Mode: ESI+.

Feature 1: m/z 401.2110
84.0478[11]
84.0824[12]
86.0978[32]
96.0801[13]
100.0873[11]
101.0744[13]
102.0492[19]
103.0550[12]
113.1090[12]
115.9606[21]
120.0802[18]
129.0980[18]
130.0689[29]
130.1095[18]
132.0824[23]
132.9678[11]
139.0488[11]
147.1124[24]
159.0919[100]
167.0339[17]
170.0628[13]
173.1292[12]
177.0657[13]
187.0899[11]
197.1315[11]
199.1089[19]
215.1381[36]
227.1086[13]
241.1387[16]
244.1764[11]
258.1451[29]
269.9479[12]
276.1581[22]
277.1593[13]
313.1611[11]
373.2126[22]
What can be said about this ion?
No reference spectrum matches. No confident formula. Fragments with one fitting formula: 147.1124 C6H15N2O2+, 120.0802 C8H10N+, 103.0550 C8H7+, 96.0801 C6H10N+. Often a marker: 120.0802 (phenylalanine immonium); isomers are possible. RT 4.7 min.

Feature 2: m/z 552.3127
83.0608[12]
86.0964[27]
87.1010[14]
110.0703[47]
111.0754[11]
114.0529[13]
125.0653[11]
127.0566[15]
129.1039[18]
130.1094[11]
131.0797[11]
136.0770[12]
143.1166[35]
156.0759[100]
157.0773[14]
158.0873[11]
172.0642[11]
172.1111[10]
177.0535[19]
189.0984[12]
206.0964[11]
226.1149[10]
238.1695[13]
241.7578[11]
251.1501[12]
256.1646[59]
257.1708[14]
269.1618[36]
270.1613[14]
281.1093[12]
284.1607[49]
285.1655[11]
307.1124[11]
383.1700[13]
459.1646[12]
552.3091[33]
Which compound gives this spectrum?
C25H42N7O7+; most likely C25H41N7O7 as [M+H]+. No structure assigned. Likely class: Polypeptides. A better scan would help confirm this. RT 4.7 min.
Assigned peaks: 83.0608 C4H7N2+ | 86.0964 C5H12N+ | 110.0703 C5H8N3+ | 156.0759 C6H10N3O2+ | 172.1111 C12H14N+ | 189.0984 C6H13N4O3+ | 206.0964 C15H12N+ | 226.1149 C5H16N5O5+ | 256.1646 C12H22N3O3+ | 281.1093 C8H17N4O7+ | 307.1124 C9H17N5O7+• | 552.3091 precursor

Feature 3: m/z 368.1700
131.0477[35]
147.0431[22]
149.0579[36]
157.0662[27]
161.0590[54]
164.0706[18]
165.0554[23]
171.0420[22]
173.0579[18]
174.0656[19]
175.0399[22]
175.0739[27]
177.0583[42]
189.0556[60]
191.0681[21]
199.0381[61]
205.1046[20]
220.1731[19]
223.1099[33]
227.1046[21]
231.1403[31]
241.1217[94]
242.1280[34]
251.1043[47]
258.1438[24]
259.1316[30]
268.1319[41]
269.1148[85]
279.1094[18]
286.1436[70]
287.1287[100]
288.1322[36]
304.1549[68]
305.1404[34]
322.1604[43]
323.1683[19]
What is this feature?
Ion formula probably C18H26NO7+. RT 4.8 min.

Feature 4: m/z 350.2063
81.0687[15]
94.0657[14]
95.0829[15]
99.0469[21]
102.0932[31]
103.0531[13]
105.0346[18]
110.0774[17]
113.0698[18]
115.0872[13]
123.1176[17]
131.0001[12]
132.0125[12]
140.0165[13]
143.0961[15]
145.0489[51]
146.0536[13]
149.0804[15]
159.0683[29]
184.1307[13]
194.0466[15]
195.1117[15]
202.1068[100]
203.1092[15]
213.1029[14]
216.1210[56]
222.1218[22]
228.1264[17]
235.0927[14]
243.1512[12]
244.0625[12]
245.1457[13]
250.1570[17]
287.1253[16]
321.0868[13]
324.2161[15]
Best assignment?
Ion formula probably C18H28N3O4+. The call may need more than this one scan. RT 4.8 min.

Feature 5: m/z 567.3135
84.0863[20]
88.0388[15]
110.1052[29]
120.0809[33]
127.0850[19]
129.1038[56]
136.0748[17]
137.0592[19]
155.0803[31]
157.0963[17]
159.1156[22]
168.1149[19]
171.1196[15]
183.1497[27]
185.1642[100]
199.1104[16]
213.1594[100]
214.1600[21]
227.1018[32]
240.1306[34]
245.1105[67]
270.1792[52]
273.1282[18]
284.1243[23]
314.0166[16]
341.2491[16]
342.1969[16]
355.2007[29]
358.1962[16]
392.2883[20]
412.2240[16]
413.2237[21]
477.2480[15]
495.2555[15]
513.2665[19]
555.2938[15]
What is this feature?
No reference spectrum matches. No confident formula. Fragments with one fitting formula: 120.0809 C8H10N+, 88.0388 C3H6NO2+. Often a marker: 120.0809 (phenylalanine immonium); isomers are possible. RT 5.0 min.

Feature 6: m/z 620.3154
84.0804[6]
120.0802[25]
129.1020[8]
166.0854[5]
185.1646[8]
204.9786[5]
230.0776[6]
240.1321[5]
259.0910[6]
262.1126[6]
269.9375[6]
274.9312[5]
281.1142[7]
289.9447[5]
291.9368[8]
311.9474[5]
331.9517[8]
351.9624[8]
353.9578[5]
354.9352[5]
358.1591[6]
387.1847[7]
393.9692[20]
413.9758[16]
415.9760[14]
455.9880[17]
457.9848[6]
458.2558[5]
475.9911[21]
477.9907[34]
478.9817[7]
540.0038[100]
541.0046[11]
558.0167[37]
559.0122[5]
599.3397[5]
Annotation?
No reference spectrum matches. No confident formula. Fragments with one fitting formula: 120.0802 C8H10N+, 84.0804 C5H10N+. Often a marker: 120.0802 (phenylalanine immonium); isomers are possible. RT 5.2 min.

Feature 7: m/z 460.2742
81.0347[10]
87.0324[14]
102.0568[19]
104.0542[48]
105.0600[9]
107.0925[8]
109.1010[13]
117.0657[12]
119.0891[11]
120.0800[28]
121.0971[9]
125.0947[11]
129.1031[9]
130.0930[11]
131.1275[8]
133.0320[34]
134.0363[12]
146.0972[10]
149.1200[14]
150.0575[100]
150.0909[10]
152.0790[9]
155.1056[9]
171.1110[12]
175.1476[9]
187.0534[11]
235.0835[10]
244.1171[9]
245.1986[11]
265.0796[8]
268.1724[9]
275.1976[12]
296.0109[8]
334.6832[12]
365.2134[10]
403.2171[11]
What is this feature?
Ion formula probably C23H42NO6S+. RT 5.4 min.
Assigned peaks: 109.1010 C8H13+ | 119.0891 C6H15S+ | 120.0800 C8H10N+ | 133.0320 C5H9O2S+ | 146.0972 C10H12N+ | 149.1200 C10H15N+• | 150.0575 C5H12NO2S+ | 150.0909 C9H12NO+ | 155.1056 C9H15O2+ | 175.1476 C13H19+ | 235.0835 C12H13NO4+• | 244.1171 C11H18NO5+ | 268.1724 C15H26NOS+ | 365.2134 C21H33O3S+ loss of C2H9NO3

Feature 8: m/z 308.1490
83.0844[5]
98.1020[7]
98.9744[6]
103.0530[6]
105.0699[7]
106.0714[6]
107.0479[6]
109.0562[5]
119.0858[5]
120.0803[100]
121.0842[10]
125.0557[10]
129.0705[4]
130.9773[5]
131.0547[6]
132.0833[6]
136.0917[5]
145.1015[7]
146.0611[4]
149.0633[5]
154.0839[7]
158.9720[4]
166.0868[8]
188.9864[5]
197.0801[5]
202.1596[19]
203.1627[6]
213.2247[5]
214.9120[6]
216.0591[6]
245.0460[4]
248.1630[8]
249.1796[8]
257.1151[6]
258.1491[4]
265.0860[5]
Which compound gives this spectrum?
C16H22NO5+; most likely C16H21NO5 as [M+H]+. No structure assigned. RT 5.5 min.
Assigned peaks: 83.0844 C6H11+ | 105.0699 C8H9+ | 119.0858 C9H11+ | 120.0803 C8H10N+ | 129.0705 C10H9+ | 145.1015 C11H13+ | 166.0868 C9H12NO2+ | 197.0801 C10H13O4+ | 202.1596 C14H20N+
Possible structures for C16H21NO5 [M+H]+ (probability): 0.12 7-[[(1S)-1-carboxy-2-phenylethyl]amino]-7-oxoheptanoic acid, O=C(O)CCCCCC(=O)NC(Cc1ccccc1)C(=O)O (in silico) | 0.04 COC(=O)CCCCC(=O)NC(Cc1ccccc1)C(=O)O (in silico) | 0.84 not listed

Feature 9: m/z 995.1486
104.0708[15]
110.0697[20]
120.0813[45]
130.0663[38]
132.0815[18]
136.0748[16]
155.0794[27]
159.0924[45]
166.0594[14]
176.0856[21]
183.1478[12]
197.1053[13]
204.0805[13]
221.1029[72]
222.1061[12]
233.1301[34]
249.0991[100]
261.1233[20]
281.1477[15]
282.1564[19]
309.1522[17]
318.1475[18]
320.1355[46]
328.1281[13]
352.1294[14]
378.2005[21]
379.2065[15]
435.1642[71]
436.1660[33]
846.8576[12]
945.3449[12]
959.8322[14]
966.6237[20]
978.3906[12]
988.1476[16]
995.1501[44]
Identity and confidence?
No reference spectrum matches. No confident formula. Fragments with one fitting formula: 132.0815 C9H10N+, 120.0813 C8H10N+, 104.0708 C4H10NO2+. Often a marker: 120.0813 (phenylalanine immonium); isomers are possible. RT 5.9 min.

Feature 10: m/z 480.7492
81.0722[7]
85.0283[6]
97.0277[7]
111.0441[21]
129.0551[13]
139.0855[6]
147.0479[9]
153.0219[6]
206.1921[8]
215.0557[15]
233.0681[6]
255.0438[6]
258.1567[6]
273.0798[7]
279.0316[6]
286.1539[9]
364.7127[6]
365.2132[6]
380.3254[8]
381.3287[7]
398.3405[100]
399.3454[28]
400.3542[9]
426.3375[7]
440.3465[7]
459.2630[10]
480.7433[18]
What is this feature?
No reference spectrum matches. No confident formula. Fragments with one fitting formula: 129.0551 C6H9O3+, 85.0283 C4H5O2+. RT 6.0 min.

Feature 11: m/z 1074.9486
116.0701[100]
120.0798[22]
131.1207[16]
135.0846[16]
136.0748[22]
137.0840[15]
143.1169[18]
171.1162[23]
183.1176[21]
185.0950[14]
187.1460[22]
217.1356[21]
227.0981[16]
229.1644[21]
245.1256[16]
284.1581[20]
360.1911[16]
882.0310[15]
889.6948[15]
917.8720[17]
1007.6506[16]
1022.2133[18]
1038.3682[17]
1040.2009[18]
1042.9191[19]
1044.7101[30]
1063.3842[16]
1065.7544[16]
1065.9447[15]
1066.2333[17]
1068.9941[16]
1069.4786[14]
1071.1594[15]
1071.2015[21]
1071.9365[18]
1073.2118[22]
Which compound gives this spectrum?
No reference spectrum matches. No confident formula. Mass differences fit CH4O to 1042.9191. Fragments with one fitting formula: 171.1162 C13H15+, 116.0701 C5H10NO2+. RT 6.3 min.

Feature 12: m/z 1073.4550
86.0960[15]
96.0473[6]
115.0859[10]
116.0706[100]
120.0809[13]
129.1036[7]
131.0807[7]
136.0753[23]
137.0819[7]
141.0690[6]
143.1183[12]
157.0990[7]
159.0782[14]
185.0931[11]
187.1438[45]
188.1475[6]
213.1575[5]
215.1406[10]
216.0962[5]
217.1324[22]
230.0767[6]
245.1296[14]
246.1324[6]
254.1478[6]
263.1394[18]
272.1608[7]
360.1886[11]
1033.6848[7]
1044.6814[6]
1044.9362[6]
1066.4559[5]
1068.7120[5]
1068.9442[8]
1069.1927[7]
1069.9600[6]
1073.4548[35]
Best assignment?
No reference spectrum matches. No confident formula. Fragments with one fitting formula: 143.1183 C7H15N2O+, 131.0807 C5H11N2O2+, 120.0809 C8H10N+, 116.0706 C5H10NO2+, 115.0859 C5H11N2O+, 86.0960 C5H12N+. RT 6.3 min.

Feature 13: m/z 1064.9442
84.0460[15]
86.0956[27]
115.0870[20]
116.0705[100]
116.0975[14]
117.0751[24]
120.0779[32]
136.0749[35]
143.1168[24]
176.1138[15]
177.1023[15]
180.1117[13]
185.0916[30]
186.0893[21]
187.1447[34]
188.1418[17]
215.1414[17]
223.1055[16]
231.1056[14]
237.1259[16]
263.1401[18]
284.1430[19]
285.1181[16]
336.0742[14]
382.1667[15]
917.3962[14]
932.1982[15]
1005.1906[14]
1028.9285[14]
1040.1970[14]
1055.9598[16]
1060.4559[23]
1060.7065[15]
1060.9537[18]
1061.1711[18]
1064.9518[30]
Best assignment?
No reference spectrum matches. No confident formula. Fragments with one fitting formula: 116.0705 C5H10NO2+, 115.0870 C5H11N2O+, 86.0956 C5H12N+. Often a marker: 86.0956 (leucine or isoleucine immonium); isomers are possible. RT 6.4 min.

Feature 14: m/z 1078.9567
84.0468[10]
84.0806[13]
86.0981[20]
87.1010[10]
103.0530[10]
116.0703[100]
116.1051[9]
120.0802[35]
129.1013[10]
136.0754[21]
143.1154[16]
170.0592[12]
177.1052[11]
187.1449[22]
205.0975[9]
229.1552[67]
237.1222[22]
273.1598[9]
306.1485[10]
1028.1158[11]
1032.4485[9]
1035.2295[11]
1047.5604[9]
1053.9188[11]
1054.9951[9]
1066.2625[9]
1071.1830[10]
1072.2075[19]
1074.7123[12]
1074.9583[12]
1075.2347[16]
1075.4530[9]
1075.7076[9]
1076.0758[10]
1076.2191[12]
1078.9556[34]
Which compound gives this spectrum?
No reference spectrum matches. No confident formula. Fragments with one fitting formula: 120.0802 C8H10N+, 116.0703 C5H10NO2+, 84.0806 C5H10N+. Often a marker: 120.0802 (phenylalanine immonium); isomers are possible. RT 6.5 min.

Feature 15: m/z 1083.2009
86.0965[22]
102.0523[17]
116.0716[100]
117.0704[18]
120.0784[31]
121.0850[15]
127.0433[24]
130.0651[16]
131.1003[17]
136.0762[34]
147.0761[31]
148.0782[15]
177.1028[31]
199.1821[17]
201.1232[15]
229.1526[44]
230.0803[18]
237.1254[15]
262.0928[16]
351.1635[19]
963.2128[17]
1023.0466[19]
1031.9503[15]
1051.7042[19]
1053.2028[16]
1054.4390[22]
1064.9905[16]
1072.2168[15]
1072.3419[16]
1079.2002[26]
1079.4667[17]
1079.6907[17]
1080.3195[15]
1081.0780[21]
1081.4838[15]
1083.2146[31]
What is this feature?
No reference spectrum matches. No confident formula. Fragments with one fitting formula: 147.0761 C5H11N2O3+, 136.0762 C8H10NO+, 130.0651 C9H8N+, 121.0850 C5H13O3+, 117.0704 C9H9+, 116.0716 C5H10NO2+, 86.0965 C5H12N+. Often a marker: 136.0762 (tyrosine immonium), 130.0651 (indole methylene), 86.0965 (leucine or isoleucine immonium); isomers are possible. RT 6.5 min.

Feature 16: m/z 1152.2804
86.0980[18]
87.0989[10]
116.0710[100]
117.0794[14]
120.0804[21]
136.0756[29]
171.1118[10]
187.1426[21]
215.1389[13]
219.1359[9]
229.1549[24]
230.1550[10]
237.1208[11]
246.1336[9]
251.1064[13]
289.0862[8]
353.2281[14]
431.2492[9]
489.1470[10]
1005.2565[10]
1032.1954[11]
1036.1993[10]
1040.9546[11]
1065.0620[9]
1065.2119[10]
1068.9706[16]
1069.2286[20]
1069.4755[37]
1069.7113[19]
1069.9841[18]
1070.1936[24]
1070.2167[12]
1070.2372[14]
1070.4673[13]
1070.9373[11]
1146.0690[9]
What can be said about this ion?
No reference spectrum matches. No confident formula. Fragments with one fitting formula: 120.0804 C8H10N+, 116.0710 C5H10NO2+. Often a marker: 120.0804 (phenylalanine immonium); isomers are possible. RT 6.6 min.

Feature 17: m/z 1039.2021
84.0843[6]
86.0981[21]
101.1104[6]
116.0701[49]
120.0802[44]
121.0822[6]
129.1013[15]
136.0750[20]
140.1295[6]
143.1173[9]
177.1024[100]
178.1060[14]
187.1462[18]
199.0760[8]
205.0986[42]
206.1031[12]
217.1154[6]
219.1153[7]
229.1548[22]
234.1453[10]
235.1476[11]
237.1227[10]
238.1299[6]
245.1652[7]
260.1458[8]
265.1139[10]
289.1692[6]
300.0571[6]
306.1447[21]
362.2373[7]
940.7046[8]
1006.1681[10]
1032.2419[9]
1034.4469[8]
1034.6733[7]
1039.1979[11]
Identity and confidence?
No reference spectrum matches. No confident formula. Fragments with one fitting formula: 120.0802 C8H10N+, 116.0701 C5H10NO2+. Often a marker: 120.0802 (phenylalanine immonium); isomers are possible. RT 6.6 min.

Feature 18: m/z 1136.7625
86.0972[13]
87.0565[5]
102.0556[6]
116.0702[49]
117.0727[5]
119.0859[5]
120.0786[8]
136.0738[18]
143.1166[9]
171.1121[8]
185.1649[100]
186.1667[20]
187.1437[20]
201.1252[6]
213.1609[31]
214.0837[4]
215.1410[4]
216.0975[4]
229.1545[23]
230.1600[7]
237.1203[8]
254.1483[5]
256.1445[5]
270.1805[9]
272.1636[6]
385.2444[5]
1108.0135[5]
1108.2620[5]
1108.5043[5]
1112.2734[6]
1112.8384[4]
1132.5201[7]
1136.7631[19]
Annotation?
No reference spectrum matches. No confident formula. Fragments with one fitting formula: 116.0702 C5H10NO2+, 102.0556 C4H8NO2+, 86.0972 C5H12N+. RT 6.9 min.

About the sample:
Source: Solanum tuberosum
MS platform: maXis Impact
Study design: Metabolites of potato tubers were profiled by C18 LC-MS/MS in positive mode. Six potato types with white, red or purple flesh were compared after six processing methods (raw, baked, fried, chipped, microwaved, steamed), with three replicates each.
Sample metadata: material: potato tuber; treatment: raw (unprocessed); strain: Russet Burbank; method: C18 reversed-phase, positive polarity, maXis Impact; flesh color: White
Project: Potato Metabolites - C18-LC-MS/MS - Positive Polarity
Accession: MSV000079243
